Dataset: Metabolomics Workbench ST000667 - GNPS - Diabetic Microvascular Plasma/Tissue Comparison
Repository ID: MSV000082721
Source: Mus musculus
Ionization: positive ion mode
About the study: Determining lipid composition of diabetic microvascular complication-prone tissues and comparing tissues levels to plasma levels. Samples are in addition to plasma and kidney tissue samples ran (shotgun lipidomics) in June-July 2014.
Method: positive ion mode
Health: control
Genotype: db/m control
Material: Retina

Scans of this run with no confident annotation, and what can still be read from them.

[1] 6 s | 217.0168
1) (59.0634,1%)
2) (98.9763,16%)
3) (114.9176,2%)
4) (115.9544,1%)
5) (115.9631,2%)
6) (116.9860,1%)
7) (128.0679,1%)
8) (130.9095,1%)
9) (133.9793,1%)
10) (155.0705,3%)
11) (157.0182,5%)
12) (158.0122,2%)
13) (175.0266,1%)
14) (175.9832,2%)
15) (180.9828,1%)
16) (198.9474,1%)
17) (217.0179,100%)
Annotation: Reads as metal adduct ion. Estimated probability 0.62.

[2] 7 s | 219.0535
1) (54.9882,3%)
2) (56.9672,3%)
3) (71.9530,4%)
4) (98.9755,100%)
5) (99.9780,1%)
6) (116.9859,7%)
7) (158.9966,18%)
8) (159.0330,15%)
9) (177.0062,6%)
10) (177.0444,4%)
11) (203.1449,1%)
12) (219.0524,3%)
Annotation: Reads as metal adduct ion. Estimated probability 0.60.

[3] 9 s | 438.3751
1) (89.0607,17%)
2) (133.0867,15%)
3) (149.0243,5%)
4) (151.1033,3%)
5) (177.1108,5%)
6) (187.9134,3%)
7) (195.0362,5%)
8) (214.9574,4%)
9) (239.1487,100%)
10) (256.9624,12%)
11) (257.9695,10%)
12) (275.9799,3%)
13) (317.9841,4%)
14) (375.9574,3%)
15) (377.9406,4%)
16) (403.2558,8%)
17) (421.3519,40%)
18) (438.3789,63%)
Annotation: Losses from the precursor: NH3 to 421.3519. By mass alone: 133.0867 C6H13O3+, 89.0607 C4H9O2+. Possible markers: 133.0867 (polyethylene glycol unit), 89.0607 (polyethylene glycol unit).

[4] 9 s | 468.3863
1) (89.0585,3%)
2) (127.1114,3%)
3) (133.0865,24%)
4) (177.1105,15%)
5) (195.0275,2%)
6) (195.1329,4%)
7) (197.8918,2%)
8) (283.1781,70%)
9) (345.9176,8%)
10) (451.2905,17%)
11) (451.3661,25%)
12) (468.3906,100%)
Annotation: Ion formula probably C24H54NO7+.

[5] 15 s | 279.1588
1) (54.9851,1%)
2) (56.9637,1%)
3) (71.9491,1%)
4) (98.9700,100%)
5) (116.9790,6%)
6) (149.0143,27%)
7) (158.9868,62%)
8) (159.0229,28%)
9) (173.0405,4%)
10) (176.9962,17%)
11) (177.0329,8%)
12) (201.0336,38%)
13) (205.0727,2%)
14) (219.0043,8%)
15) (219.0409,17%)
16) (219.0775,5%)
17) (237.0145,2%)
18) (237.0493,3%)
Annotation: Likely calcium adduct ion: CaC10H27N2O4+. This scan alone may not settle the call. Estimated probability 0.55.

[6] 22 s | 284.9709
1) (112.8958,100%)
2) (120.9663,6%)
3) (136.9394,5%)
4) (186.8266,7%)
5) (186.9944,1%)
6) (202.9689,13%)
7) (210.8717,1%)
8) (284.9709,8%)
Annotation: Reads as inorganic or metal-containing ion. Estimated probability 0.80.

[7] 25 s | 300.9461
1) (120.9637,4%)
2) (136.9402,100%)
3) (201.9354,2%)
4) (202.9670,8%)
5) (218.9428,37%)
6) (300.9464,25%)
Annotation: Reads as inorganic or metal-containing ion. Estimated probability 0.80.

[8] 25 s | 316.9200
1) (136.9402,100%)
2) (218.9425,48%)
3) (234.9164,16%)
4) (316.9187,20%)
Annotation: Likely salt cluster ion: C4H9O8PNaK2+. Estimated probability 0.97.

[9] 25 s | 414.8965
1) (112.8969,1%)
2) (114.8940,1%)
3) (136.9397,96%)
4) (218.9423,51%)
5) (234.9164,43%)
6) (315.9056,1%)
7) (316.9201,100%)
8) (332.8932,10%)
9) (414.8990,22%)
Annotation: Reads as inorganic or metal-containing ion. Estimated probability 0.80.

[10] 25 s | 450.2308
1) (111.0466,2%)
2) (112.8987,2%)
3) (127.0724,2%)
4) (155.0697,23%) <C8H11O3+>
5) (156.0410,3%)
6) (173.0818,3%)
7) (199.0997,2%)
8) (217.0960,2%)
9) (217.1070,4%)
10) (261.1375,2%)
11) (293.8782,3%)
12) (351.9640,1%)
13) (389.1707,2%)
14) (389.1874,6%)
15) (415.2271,2%)
16) (431.8340,2%)
17) (433.2044,100%) <C20H33O10+ (loss of NH3)>
18) (450.2288,34%) <C20H36NO10+ precursor>
Annotation: [M+NH4]+ of C20H32O10, probably 1,4,7,14,17,20-hexaoxacyclohexacosane-8,13,21,26-tetrone, O=C1CCCCC(=O)OCCOCCOC(=O)CCCCC(=O)OCCOCCO1. Likely class: Carboxylic acids and derivatives. Estimated probability 0.73.
Structure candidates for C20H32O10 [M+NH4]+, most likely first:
1,4,7,14,17,20-hexaoxacyclohexacosane-8,13,21,26-tetrone, O=C1CCCCC(=O)OCCOCCOC(=O)CCCCC(=O)OCCOCCO1 (0.73)
not listed (0.27)

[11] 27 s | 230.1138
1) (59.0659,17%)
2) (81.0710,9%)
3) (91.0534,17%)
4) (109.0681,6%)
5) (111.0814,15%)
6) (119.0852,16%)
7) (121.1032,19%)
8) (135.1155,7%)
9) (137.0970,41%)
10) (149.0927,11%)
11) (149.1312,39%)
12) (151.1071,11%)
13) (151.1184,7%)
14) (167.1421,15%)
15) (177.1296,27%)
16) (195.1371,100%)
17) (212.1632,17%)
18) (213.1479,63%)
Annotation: By mass alone: 151.1071 C5H15N2O3+, 119.0852 C9H11+.

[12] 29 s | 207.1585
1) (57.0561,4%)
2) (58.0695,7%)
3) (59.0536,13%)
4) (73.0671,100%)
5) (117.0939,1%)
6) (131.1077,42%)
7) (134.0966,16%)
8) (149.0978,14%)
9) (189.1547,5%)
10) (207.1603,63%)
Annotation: Ion formula probably C10H23O4+. This scan alone may not settle the call. Much of the strong signal is not assigned to this ion.

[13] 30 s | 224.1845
1) (57.0355,4%)
2) (59.0517,14%)
3) (73.0303,2%)
4) (73.0665,95%)
5) (117.0907,7%) <C6H13O2+>
6) (128.0611,5%)
7) (129.0707,5%)
8) (131.1057,34%) <C7H15O2+ (loss of C3H11NO2)>
9) (139.0624,3%)
10) (143.0847,3%)
11) (147.0806,2%)
12) (167.0953,2%)
13) (171.1161,2%)
14) (189.1306,3%)
15) (189.1470,5%) <C10H21O3+ (loss of H2O + NH3)>
16) (194.1184,3%)
17) (207.1583,100%) <C10H23O4+ (loss of NH3)>
18) (209.1426,3%)
Annotation: Ion C10H26NO4+, likely [M+NH4]+ of C10H22O4; structure open. Likely class: Organooxygen compounds. This scan alone may not settle the call. Estimated probability 0.91.
Structure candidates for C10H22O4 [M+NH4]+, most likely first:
COCC(C)OCC(C)OCC(C)O (0.23)
not listed (0.77)

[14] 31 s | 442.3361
1) (57.0380,2%)
2) (59.0507,13%)
3) (99.0807,2%)
4) (101.0967,2%)
5) (117.0926,10%)
6) (175.1330,12%) <C9H19O3+>
7) (233.1737,12%) <C12H25O4+>
8) (251.1830,2%)
9) (277.0771,2%)
10) (278.0847,3%)
11) (291.2108,1%)
12) (407.1295,2%)
13) (425.3083,100%) <C21H45O8+ (loss of NH3)>
14) (442.3350,78%) <C21H48NO8+ precursor>
Annotation: Likely PPG (7), CC(O)COC(C)COC(C)COC(C)COC(C)COC(C)COC(C)CO or a close isomer (C21H44O8, [M+NH4]+). Likely class: Organooxygen compounds. Estimated probability 0.78.
Structure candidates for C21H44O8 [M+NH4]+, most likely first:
PPG (7), CC(O)COC(C)COC(C)COC(C)COC(C)COC(C)COC(C)CO (0.41)
CC(O)COCC(C)OCC(C)OCC(C)OCC(C)OCC(C)OCC(C)O (0.07)
OCCCOCCCOCCCOCCCOCCCOCCCOCCCO (0.06)
not listed (0.46)

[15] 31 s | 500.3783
1) (59.0522,11%)
2) (105.0708,13%) <C8H9+>
3) (117.0907,13%) <C6H13O2+>
4) (121.0654,9%) <C8H9O+>
5) (129.0506,2%)
6) (175.1325,20%) <C9H19O3+>
7) (233.1752,11%) <C12H25O4+>
8) (261.1083,16%)
9) (262.1118,19%)
10) (267.1198,8%)
11) (281.0982,2%)
12) (291.2189,4%)
13) (369.1640,4%)
14) (387.1774,46%)
15) (425.1360,5%)
16) (426.1392,3%)
17) (483.3506,67%) <C24H51O9+ (loss of NH3)>
18) (500.3755,100%) <C24H54NO9+ precursor>
Annotation: [M+NH4]+ of C24H50O9; best candidate, uncertain: PPG (8), CC(O)COC(C)COC(C)COC(C)COC(C)COC(C)COC(C)COC(C)CO. Likely class: Organooxygen compounds. Estimated probability 0.69.
Structure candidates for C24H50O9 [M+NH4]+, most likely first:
PPG (8), CC(O)COC(C)COC(C)COC(C)COC(C)COC(C)COC(C)COC(C)CO (0.69)
CC(O)COC(C)COC(C)COC(C)COCC(C)OCC(C)OCC(C)OCC(C)O (0.08)
OCCCOCCCOCCCOCCCOCCCOCCCOCCCOCCCO (0.04)
not listed (0.19)

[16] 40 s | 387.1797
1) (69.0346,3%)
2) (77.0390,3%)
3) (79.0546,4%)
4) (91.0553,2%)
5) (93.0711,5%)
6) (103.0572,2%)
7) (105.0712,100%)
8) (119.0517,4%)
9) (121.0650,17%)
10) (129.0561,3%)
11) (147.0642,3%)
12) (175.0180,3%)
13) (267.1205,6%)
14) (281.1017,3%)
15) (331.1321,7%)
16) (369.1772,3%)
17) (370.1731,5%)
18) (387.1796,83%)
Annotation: Ion C22H27O6+, likely [M+H]+ of C22H26O6; structure open.

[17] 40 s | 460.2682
1) (59.0624,1%)
2) (107.0863,1%)
3) (115.0559,1%)
4) (117.0716,1%)
5) (119.0862,33%) <C9H11+>
6) (135.0801,12%) <C9H11O+>
7) (145.0668,2%)
8) (145.8813,1%)
9) (147.0632,1%)
10) (195.0373,4%)
11) (203.0858,1%)
12) (281.1345,8%)
13) (295.1167,2%) <C15H19O6+>
14) (415.2112,48%) <C24H31O6+ (loss of C2H7N)>
15) (443.2006,11%)
16) (460.2673,100%) <C26H38NO6+ precursor>
Annotation: Ion formula probably C26H38NO6+. Estimated probability 0.59.

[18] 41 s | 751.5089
1) (337.1036,3%)
2) (337.1445,3%)
3) (374.2469,2%)
4) (375.0610,1%)
5) (375.2498,1%)
6) (376.2582,100%) <C21H34N3O3+>
7) (394.2829,2%)
8) (437.1902,25%) <C22H25N6O4+>
9) (437.3224,2%)
10) (473.2580,1%)
11) (751.5068,31%) <C42H67N6O6+ precursor>
Annotation: Ion formula probably C42H67N6O6+. This ion alone may not settle the call. Estimated probability 0.60.

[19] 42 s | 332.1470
1) (77.0396,2%)
2) (105.0349,11%)
3) (149.0597,100%) <C9H9O2+>
4) (315.1247,11%) <C18H19O5+ (loss of NH3)>
Annotation: [M+NH4]+ of C18H18O5, probably Diethylene glycol dibenzoate, O=C(OCCOCCOC(=O)c1ccccc1)c1ccccc1. Likely class: Benzene and substituted derivatives. Estimated probability 0.87.
Structure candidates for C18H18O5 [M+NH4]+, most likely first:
Diethylene glycol dibenzoate, O=C(OCCOCCOC(=O)c1ccccc1)c1ccccc1 (0.87)
not listed (0.13)

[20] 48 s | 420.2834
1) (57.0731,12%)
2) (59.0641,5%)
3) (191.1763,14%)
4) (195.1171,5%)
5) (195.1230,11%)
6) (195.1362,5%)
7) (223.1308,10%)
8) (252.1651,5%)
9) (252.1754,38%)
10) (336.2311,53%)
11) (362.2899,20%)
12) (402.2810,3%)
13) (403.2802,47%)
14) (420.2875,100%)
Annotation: Ion formula probably C23H38N3O4+. This scan alone may not settle the call.

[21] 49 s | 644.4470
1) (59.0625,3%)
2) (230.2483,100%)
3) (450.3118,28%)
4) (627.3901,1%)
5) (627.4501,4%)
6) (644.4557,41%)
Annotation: Candidate ion formulas, none certain: C38H62NO7+ (score 0.09, explains 86%).

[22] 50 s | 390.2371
1) (57.0743,5%)
2) (116.9670,6%)
3) (117.9739,2%)
4) (195.0369,11%)
5) (196.0371,11%)
6) (222.1264,2%)
7) (232.1117,3%)
8) (248.1011,4%) <C12H14N3O3+>
9) (271.9333,2%)
10) (288.1777,8%)
11) (306.1830,19%)
12) (316.1606,9%)
13) (342.1782,5%)
14) (349.0593,2%)
15) (372.0614,4%)
16) (372.2273,44%) <C21H30N3O3+ (loss of H2O)>
17) (373.2676,5%)
18) (390.2371,100%) <C21H32N3O4+ precursor>
Annotation: Ion formula probably C21H32N3O4+. Estimated probability 0.67.

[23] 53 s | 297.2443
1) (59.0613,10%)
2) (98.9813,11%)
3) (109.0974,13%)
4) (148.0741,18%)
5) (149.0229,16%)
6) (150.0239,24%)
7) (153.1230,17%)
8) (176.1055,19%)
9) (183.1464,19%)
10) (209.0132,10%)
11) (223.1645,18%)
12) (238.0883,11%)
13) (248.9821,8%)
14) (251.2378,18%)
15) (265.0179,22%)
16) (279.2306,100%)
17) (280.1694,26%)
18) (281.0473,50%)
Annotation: By mass alone: 59.0613 C2H7N2+.

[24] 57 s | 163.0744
1) (51.0240,6%) <C4H3+>
2) (51.0365,3%)
3) (53.0412,4%)
4) (77.0408,54%)
5) (102.9742,4%)
6) (105.0343,100%) <C7H5O+ (loss of C3H6O)>
7) (105.0562,3%)
8) (134.0989,2%)
9) (163.0761,75%) <C10H11O2+ precursor>
Annotation: Ion C10H11O2+, likely [M+H]+ of C10H10O2; structure open. This scan alone may not settle the call. Estimated probability 0.77.
Structure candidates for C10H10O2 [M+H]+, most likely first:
1-(7-methoxycyclohepta-1,3,4,6-tetraen-1-yl)ethanone, COC1=CC=C=CC=C1C(C)=O (0.27)
Benzoylacetone, CC(=O)CC(=O)c1ccccc1 (0.13)
[6-(2-methoxyethenyl)cyclohexa-2,4-dien-1-ylidene]methanone, COC=CC1C=CC=CC1=C=O (0.12)
CC(O)=CC(=O)c1ccccc1 (0.04)
not listed (0.44)

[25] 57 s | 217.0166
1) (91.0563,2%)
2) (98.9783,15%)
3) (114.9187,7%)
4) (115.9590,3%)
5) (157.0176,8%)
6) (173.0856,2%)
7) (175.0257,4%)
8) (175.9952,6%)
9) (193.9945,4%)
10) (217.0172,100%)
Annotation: Reads as inorganic or metal-containing ion. This scan alone may not settle the call. Estimated probability 0.75.
